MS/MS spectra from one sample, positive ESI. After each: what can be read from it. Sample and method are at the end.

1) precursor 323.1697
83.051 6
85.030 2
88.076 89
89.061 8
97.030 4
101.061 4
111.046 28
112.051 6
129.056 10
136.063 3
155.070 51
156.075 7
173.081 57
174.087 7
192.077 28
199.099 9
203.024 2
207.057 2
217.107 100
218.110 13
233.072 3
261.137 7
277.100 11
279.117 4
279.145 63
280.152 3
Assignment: Tentative composition C14H27O8+. RT = 1.0 min.
Peak formulas, by exact mass: 83.051 = C5H7O+ | 129.056 = C6H9O3+ | 217.107 = C10H17O5+ | 279.145 = C12H23O7+ (loss of C2H4O)

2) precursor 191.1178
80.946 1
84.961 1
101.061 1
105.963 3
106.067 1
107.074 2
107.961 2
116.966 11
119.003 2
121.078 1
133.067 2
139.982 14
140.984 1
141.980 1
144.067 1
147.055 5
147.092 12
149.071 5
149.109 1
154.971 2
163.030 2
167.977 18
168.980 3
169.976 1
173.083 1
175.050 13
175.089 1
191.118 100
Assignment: Tentative composition C11H15N2O+. This scan alone may not settle the call. RT = 1.0 min

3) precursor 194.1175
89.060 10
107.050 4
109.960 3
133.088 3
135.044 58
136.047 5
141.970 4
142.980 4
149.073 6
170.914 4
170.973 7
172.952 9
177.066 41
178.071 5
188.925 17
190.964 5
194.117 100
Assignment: The ion is C11H16NO2+. RT = 1.0 min

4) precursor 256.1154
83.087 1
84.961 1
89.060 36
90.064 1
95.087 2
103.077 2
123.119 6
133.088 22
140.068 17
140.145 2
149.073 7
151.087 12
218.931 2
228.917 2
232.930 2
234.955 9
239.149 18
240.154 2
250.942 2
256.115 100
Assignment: Ion C10H19NNaO5+, likely [M+Na]+ of C10H19NO5; structure open. This scan alone may not settle the call. RT = 1.0 min.
Peak formulas, by exact mass: 89.060 = C4H9O2+ | 95.087 = C7H11+ | 140.068 = C5H11NNaO2+ | 256.115 = C10H19NNaO5+ precursor

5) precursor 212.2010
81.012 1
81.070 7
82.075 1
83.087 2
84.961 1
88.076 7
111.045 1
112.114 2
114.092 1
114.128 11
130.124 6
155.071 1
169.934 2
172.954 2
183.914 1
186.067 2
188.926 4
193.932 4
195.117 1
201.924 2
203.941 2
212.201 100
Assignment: Ion C13H26NO+, likely [M+H]+ of C13H25NO; structure open. This scan alone may not settle the call. RT = 1.0 min.
Peak formulas, by exact mass: 81.070 = C6H9+ | 83.087 = C6H11+ | 88.076 = C4H10NO+ | 112.114 = C7H14N+ | 114.092 = C6H12NO+ (loss of C7H14) | 114.128 = C7H16N+ (loss of C6H10O) | 212.201 = C13H26NO+ precursor

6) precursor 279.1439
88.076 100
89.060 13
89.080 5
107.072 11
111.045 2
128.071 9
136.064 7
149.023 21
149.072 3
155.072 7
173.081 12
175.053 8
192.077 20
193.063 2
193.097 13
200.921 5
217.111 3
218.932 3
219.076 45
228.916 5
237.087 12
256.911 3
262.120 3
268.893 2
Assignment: Ion C13H19N4O3+, likely [M+H]+ of C13H18N4O3; structure open. RT = 1.0 min.
Peak formulas, by exact mass: 88.076 = C4H10NO+ | 128.071 = C6H10NO2+ | 149.023 = C8H5O3+ | 192.077 = C9H10N3O2+ (loss of C4H9NO) | 193.097 = C10H13N2O2+ (loss of C3H6N2O) | 219.076 = C11H11N2O3+ (loss of C2H8N2)

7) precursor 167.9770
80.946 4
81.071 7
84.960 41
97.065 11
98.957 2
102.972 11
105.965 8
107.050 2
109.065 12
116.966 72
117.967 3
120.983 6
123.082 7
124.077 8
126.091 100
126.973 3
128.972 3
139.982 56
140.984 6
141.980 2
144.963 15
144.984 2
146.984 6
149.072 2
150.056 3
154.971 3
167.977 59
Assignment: Likely inorganic or metal-containing ion. RT = 1.1 min

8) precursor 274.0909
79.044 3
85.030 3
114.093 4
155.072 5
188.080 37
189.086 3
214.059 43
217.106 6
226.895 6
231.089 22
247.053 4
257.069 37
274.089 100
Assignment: Ion C10H13N5NaO3+, likely [M+Na]+ of C10H13N5O3; structure open. This ion alone may not settle the call. RT = 1.1 min.
Peak formulas, by exact mass: 85.030 = C4H5O2+ | 114.093 = C6H12NO+ | 214.059 = C9H9N3NaO2+ (loss of CH4N2O) | 274.089 = C10H13N5NaO3+ precursor

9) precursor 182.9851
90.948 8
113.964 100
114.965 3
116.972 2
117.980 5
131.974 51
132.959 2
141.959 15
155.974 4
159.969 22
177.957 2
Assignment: Likely inorganic or metal-containing ion. RT = 1.1 min

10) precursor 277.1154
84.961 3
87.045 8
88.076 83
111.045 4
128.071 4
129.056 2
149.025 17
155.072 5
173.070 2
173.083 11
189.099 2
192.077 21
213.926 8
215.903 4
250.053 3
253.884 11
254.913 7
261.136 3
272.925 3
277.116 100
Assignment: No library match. No confident formula. Low-mass fragments fit 111.045 C6H7O2+, 88.076 C4H10NO+, 87.045 C4H7O2+. RT = 1.1 min

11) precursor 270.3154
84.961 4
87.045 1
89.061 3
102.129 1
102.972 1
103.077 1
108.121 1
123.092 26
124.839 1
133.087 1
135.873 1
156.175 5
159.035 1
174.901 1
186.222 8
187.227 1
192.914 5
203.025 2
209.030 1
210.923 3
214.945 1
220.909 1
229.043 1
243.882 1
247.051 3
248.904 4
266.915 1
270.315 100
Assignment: The ion is C18H40N+. This scan alone may not settle the call. RT = 1.1 min

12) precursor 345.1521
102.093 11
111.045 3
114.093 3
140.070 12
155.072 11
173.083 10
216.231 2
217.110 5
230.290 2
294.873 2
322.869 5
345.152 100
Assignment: Tentative composition C14H26NaO8+. This ion alone may not settle the call. RT = 1.2 min

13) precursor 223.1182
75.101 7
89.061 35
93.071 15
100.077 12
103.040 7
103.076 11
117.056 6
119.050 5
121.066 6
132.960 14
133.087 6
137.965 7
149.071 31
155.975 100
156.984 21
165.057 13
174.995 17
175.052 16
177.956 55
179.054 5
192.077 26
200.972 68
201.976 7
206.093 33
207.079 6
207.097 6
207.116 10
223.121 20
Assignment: The ion is C9H19O6+. This scan alone may not settle the call. Much of the strong signal is not assigned to this ion. RT = 1.2 min

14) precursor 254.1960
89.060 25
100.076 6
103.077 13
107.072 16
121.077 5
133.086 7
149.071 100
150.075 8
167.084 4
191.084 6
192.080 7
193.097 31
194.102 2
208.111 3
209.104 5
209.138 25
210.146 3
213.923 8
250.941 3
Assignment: Tentative composition C11H28NO5+. This scan alone may not settle the call. Much of the strong signal is not assigned to this ion. RT = 1.2 min

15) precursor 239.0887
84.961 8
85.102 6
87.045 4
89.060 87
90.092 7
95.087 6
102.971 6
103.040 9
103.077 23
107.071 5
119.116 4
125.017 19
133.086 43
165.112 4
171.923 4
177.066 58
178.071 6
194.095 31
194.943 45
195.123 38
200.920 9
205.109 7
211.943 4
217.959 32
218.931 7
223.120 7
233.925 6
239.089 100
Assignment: The ion is C10H16NaO5+. This ion alone may not settle the call. RT = 1.2 min

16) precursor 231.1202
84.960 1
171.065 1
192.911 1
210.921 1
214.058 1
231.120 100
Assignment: Tentative composition C9H20NaO5+. This scan alone may not settle the call. RT = 1.2 min

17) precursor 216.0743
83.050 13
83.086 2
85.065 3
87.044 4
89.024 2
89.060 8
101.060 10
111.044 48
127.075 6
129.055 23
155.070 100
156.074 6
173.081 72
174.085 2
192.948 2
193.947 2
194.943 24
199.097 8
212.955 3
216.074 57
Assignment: Tentative composition C9H11N3NaO2+. This ion alone may not settle the call. RT = 1.2 min

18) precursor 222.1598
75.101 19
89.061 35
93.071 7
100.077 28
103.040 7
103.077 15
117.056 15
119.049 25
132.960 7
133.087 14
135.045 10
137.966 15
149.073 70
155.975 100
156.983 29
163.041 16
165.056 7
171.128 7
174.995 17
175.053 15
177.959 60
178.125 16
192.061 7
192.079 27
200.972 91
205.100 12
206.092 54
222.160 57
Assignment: Ion C12H20N3O+, likely [M+H]+ of C12H19N3O; structure open. Much of the strong signal is not assigned to this ion. RT = 1.2 min

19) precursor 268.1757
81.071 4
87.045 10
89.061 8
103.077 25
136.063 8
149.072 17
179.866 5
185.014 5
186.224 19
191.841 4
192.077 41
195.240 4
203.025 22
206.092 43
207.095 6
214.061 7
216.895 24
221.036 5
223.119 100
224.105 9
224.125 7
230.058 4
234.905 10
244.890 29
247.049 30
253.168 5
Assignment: Tentative composition C11H26NO6+. Much of the strong signal is not assigned to this ion. RT = 1.2 min

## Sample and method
Sample origin: Homo sapiens
Instrument: Q Exactive
Study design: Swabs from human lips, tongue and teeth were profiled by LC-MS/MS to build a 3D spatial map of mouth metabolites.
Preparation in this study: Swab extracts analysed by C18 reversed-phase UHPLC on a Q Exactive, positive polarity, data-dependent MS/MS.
Method: C18 RP-UHPLC, Q Exactive, positive mode
Material: mouth swab
Project: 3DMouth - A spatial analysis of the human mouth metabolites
